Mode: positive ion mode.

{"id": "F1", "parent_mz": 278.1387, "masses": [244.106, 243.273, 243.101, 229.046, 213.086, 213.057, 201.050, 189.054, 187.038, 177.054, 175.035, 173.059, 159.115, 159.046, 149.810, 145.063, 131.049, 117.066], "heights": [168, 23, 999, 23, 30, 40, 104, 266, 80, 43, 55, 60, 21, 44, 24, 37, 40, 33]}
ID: Tentative composition C15H20NO4+. This scan alone may not settle the call. (p = 0.80). RT = 234 s.
Annotated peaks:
  243.101 C15H15O3+ (H2O + NH3 lost)
  189.054 C11H9O3+ (C4H11NO lost)
  177.054 C10H9O3+
  173.059 C11H9O2+

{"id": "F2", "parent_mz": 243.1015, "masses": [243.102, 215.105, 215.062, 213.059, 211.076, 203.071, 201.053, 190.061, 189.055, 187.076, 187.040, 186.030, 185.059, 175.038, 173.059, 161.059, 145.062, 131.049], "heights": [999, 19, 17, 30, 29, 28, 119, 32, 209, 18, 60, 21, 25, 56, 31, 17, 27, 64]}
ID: Ion formula C15H15O3+; adduct and structure open. This scan alone may not settle the call. (p = 0.97). RT = 235 s.
Annotated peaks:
  243.102 C15H15O3+ (precursor)
  211.076 C14H11O2+ (CH4O lost)
  189.055 C11H9O3+ (C4H6 lost)
  187.076 C12H11O2+ (C3H4O lost)
  185.059 C12H9O2+ (C3H6O lost)
  175.038 C10H7O3+ (C5H8 lost)
  173.059 C11H9O2+ (C4H6O lost)
  161.059 C10H9O2+ (C5H6O lost)
  131.049 C9H7O+
Candidates, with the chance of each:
  Auraptenol, C=C(C)C(O)Cc1c(OC)ccc2ccc(=O)oc12 as [M+H-H2O]+: 0.11
  Micromarin F, COc1ccc2ccc(=O)oc2c1CC=C(C)CO as [M+H-H2O]+: 0.05
  Meranzin, COc1ccc2ccc(=O)oc2c1CC(O)C(C)(C)O as [M+H-2H2O]+: 0.05
  none of these: 0.79

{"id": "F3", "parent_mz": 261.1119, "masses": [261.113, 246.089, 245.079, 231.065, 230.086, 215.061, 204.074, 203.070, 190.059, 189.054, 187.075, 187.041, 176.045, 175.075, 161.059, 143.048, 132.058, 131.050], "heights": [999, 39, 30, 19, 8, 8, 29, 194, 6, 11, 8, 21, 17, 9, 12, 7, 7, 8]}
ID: Ion formula C15H17O4+; adduct and structure open. This scan alone may not settle the call. (p = 0.94). RT = 237 s.
Annotated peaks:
  261.113 C15H17O4+ (precursor)
  246.089 C14H14O4+•
  231.065 C13H11O4+ (C2H6 lost)
  203.070 C12H11O3+ (C3H6O lost)
  189.054 C11H9O3+ (C4H8O lost)
  187.075 C12H11O2+ (C3H6O2 lost)
  175.075 C11H11O2+ (C4H6O2 lost)
  161.059 C10H9O2+
  131.050 C9H7O+

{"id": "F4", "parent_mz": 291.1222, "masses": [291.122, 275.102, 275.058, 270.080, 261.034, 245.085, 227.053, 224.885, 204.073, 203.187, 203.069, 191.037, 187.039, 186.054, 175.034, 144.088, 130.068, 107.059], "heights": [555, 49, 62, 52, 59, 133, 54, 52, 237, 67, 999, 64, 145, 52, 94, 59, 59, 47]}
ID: Ion formula C16H19O5+; adduct and structure open. This scan alone may not settle the call. RT = 238 s

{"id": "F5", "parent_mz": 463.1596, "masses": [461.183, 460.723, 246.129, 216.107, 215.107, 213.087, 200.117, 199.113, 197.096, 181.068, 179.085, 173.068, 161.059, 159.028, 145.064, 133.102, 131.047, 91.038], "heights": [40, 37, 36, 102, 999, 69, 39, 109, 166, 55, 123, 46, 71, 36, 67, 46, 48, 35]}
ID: Ion C23H27O10+, likely [M+H]+ of C23H26O10; structure open. RT = 238 s

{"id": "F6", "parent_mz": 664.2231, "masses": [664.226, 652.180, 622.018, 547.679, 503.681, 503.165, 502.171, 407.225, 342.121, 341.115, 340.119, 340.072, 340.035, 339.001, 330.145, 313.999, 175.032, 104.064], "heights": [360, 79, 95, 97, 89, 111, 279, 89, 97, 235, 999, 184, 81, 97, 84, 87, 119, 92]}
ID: Tentative composition C31H38NO15+. RT = 241 s

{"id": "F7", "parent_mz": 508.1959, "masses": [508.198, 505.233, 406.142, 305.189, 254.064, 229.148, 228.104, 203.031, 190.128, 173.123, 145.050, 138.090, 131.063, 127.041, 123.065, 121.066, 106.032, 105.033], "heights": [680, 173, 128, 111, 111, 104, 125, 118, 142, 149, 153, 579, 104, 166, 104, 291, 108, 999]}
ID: Small ions: 145.050 C7H5N4+, 123.065 C4H11O4+, 105.033 C7H5O+. Possible markers: 105.033 (benzoyl). No formula scored well. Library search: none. RT = 244 s

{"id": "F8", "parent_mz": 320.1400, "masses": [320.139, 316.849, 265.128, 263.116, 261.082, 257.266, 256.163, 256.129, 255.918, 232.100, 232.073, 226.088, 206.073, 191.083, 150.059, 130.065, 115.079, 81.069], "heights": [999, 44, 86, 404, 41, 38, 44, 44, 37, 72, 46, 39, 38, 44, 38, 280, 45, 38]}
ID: Tentative composition C19H18N3O2+. This scan alone may not settle the call. RT = 246 s

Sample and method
Organism or sample type: Citrus sinensis
MS platform: maXis 4G
Preparation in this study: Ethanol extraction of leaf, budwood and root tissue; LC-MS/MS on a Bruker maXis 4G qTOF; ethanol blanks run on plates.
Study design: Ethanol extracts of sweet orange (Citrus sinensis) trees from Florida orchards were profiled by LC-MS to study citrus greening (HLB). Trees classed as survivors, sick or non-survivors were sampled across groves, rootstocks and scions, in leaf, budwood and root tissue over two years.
This injection: genotype: rootstock 897 (Cleo x Flying Dragon Trifoliate); material: Roots; strain: Ruby Red scion; disease rating: 1; setting: orchard grove; extract: ethanol
Dataset: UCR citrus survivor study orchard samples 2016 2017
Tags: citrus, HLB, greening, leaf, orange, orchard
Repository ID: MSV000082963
